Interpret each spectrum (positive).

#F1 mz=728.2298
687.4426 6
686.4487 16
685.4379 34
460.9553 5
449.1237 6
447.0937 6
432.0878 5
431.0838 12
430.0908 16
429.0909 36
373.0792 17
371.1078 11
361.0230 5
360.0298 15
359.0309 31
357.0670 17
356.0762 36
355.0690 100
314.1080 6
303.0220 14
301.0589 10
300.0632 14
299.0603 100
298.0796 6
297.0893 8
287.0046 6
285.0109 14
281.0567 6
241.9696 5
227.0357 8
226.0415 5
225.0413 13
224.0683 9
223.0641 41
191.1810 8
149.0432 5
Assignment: Reads as siloxane background ion. RT = 618 s

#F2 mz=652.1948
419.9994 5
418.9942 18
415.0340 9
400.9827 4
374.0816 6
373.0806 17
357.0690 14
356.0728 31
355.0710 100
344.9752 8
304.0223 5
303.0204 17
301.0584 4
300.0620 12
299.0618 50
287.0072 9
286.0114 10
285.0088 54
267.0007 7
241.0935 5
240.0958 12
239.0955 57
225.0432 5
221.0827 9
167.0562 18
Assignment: Reads as siloxane background ion. RT = 581 s

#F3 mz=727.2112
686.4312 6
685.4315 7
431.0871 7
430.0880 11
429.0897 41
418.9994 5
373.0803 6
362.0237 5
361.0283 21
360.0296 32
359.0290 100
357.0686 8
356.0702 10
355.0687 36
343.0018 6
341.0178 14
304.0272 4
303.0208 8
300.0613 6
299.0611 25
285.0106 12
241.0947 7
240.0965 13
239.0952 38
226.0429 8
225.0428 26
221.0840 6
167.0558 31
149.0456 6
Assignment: Reads as siloxane background ion. RT = 610 s

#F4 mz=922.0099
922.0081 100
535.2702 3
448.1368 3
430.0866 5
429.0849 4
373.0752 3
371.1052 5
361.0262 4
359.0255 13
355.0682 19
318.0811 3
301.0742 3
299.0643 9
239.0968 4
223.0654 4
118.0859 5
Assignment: Reads as siloxane background ion. RT = 592 s

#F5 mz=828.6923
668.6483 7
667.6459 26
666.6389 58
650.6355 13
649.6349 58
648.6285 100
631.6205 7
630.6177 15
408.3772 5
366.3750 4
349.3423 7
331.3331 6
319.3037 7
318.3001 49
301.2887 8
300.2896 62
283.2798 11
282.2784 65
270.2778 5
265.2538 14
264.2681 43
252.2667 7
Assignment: Likely the lipid HexCer 42:1;O3 (C48H93NO9, [M+H]+). RT = 580 s.
Peak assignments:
  264.2681 C18H34N+
  282.2784 C18H36NO+
  300.2896 C18H38NO2+
  301.2887 C22H37+
  318.3001 C18H40NO3+
  630.6177 C42H80NO2+
  648.6285 C42H82NO3+
  666.6389 C42H84NO4+

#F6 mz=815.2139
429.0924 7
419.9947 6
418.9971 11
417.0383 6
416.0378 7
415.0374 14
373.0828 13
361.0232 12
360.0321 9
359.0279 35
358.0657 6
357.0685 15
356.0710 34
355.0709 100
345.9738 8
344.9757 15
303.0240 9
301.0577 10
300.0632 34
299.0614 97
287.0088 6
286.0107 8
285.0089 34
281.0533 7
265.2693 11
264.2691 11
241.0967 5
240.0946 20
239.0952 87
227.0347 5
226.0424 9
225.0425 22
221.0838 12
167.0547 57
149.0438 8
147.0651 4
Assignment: Reads as siloxane background ion. RT = 596 s

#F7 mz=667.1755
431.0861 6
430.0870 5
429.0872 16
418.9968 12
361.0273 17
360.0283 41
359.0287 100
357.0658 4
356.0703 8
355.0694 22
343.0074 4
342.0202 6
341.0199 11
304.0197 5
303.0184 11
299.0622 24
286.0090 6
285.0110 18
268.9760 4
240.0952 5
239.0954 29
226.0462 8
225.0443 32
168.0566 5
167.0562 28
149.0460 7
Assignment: Reads as siloxane background ion. RT = 565 s

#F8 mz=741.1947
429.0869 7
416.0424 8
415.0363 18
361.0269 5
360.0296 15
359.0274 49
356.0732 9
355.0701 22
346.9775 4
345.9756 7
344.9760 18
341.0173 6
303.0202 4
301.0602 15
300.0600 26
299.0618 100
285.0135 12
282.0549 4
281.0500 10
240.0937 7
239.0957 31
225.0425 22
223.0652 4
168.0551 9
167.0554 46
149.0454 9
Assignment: Reads as siloxane background ion. RT = 570 s

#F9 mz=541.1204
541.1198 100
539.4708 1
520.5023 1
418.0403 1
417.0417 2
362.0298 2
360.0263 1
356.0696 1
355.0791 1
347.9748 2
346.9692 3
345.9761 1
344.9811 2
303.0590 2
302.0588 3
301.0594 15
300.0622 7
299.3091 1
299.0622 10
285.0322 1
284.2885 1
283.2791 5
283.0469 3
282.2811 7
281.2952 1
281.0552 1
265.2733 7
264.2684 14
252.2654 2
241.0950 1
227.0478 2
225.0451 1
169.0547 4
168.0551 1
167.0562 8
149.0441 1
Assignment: Fragments with one fitting formula: 168.0551 C10H6N3+, 167.0562 C6H7N4O2+. RT = 556 s

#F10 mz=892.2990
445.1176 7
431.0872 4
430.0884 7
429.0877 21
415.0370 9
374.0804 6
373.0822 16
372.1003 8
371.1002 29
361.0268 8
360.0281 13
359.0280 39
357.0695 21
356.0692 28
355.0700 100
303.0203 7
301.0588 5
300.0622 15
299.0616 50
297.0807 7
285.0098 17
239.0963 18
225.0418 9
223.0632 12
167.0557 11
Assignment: Reads as siloxane background ion. RT = 624 s

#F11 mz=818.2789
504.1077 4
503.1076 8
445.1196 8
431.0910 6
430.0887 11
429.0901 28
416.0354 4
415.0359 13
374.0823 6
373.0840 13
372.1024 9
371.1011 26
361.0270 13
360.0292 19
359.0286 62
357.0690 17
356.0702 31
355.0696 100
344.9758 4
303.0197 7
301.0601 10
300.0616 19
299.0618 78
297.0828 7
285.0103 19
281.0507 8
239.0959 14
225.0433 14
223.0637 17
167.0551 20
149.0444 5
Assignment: Reads as siloxane background ion. RT = 592 s

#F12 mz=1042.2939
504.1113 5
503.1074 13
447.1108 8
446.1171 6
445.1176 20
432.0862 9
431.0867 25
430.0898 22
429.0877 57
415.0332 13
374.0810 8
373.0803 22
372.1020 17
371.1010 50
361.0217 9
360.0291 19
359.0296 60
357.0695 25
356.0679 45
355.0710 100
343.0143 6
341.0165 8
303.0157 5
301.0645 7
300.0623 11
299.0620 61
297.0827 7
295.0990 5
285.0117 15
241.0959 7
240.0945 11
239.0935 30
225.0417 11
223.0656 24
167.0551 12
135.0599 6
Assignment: Reads as siloxane background ion. RT = 606 s

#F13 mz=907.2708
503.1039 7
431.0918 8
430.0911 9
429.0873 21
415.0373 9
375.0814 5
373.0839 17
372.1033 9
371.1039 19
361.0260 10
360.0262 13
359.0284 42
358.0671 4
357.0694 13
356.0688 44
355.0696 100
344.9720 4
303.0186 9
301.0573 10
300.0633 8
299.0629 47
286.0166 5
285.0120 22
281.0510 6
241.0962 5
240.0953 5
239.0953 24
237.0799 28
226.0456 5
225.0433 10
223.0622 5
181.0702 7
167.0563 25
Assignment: Reads as siloxane background ion. RT = 596 s

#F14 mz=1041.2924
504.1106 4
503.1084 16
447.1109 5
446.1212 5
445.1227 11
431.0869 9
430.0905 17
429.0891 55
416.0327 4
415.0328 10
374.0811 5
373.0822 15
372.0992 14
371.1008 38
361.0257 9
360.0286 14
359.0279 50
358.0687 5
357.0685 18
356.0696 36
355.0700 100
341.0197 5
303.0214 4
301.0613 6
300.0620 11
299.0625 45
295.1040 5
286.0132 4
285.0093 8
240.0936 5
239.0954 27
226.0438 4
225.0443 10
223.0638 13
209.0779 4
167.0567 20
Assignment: Reads as siloxane background ion. RT = 605 s

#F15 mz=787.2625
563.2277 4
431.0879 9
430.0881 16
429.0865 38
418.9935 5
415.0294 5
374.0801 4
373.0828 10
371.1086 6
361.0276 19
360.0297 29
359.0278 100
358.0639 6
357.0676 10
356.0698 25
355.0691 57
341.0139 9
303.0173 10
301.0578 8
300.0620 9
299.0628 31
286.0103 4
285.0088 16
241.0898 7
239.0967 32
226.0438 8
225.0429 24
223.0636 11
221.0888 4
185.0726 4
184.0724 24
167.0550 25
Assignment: Reads as siloxane background ion. RT = 565 s

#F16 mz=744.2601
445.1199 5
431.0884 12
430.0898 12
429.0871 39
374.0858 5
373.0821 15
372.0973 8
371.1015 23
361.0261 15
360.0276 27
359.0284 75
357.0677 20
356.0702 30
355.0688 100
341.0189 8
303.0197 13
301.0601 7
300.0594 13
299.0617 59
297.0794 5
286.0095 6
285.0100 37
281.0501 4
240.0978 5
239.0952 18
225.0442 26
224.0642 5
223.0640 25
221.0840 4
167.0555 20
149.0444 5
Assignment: Reads as siloxane background ion. RT = 566 s

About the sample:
Listed for the study as a whole: Alouatta sara, Amazona leucocephala, apteryx mantelli, Arapaima gigas
Acquired on: maXis
Extract: methanol (100%)
Material: gall bladder
Order: ciconiiformes
Method: positive ESI, C18, maXis qTOF
Project: BileAcid - AnimalExtracts 88 positive
MassIVE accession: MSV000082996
